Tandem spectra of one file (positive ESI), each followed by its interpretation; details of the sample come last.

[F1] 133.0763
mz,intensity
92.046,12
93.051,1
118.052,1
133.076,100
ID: Composition C8H9N2+; not identified further. RT 0.8 min.

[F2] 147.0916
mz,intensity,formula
119.060,11,C7H7N2+ (C2H4 lost)
131.061,4,C8H7N2+ (CH4 lost)
132.068,59,
133.071,5,
147.091,100,C9H11N2+ precursor
ID: Tentatively 2-Ethylbenzimidazole, CCc1nc2ccccc2[nH]1 (C9H10N2, [M+H]+). RT 1.3 min.
Candidates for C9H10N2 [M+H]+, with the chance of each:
2-Ethylbenzimidazole, CCc1nc2ccccc2[nH]1: 64%
other: 36%

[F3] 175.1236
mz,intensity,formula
119.061,5,C7H7N2+ (C4H8 lost)
145.078,28,
146.084,42,
147.088,7,
160.099,3,
175.124,100,C11H15N2+ precursor
ID: C11H15N2+; most likely C11H14N2 as [M+H]+. No structure assigned. RT 2.3 min.
Candidates, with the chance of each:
6-methyl-2-propyl-1H-benzimidazole, CCCc1nc2ccc(C)cc2[nH]1 as [M+H]+: 18%
1-ethyl-2,3-dimethylbenzimidazol-3-ium, CCn1c(C)[n+](C)c2ccccc21 as [M]+: 3%
other: 79%

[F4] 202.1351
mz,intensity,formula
134.071,1,C7H8N3+ (C5H8 lost)
146.072,8,C8H8N3+ (C4H8 lost)
147.079,22,
148.081,3,
160.088,5,C9H10N3+ (C3H6 lost)
161.094,1,
185.110,2,
202.136,100,C12H16N3+ precursor
ID: C12H16N3+; most likely C12H15N3 as [M+H]+. No structure assigned. This scan alone may not settle the call. RT 2.5 min.
Candidates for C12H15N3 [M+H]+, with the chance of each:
7,8,9,10-tetrahydro-6H-azepino[1,2-a]benzimidazol-4-amine, Nc1cccc2c1nc1n2CCCCC1: 21%
7,8,9,10-tetrahydro-6H-azepino[1,2-a]benzimidazol-3-amine, Nc1ccc2c(c1)nc1n2CCCCC1: 20%
other: 59%

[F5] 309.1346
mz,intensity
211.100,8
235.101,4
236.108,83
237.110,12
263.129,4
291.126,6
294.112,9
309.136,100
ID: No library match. Ranked ion formulas (unconfirmed): C17H17N4O2+ (score 0.11, explains 81%). RT 2.9 min.

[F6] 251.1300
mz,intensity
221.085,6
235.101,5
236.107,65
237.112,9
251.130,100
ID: C15H15N4+; most likely C15H14N4 as [M+H]+. No structure assigned. RT 3.0 min.

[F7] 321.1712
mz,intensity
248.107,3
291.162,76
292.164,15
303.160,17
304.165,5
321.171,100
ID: Reads as metal adduct ion. RT 3.2 min.

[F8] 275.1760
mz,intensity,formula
132.068,3,
215.157,14,
243.151,73,C15H19N2O+ (CH4O lost)
244.154,14,
275.176,100,C16H23N2O2+ precursor
ID: C16H23N2O2+; most likely C16H22N2O2 as [M+H]+. No structure assigned. This scan alone may not settle the call. RT 3.6 min.
Candidates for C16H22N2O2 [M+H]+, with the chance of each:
COC(=O)CCCCCCCc1nc2ccccc2[nH]1 (in silico): 20%
other: 80%

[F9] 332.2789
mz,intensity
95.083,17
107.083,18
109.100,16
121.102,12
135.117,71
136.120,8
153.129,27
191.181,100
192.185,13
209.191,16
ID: C18H38NO4+; most likely C18H34O4 as [M+NH4]+. No structure assigned. Some main peaks are unassigned, so the spectrum may be mixed. RT 5.8 min.

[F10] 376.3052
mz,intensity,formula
95.083,15,
107.084,18,C8H11+
109.100,15,C8H13+
121.102,17,C9H13+
135.117,85,C10H15+
149.134,12,
151.097,60,C6H15O4+
153.128,26,C10H17O+
191.181,100,C14H23+
209.191,15,
ID: Best ion formula, uncertain: C20H42NO5+. RT 5.9 min.

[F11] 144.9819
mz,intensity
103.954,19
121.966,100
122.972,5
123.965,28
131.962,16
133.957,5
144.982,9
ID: Reads as inorganic or metal-containing ion. RT 9.0 min.

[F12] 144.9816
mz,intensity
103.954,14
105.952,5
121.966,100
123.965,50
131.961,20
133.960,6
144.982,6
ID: Reads as inorganic or metal-containing ion. This scan alone may not settle the call. RT 9.6 min.

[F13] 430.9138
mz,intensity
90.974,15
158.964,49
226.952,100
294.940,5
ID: Reads as inorganic or metal-containing ion. RT 10.0 min.

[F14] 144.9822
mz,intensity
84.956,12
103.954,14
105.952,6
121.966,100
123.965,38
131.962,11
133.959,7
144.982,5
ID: Reads as inorganic or metal-containing ion. RT 10.1 min.

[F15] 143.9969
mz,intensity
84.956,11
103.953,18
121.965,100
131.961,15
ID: Reads as inorganic or metal-containing ion. RT 10.1 min.
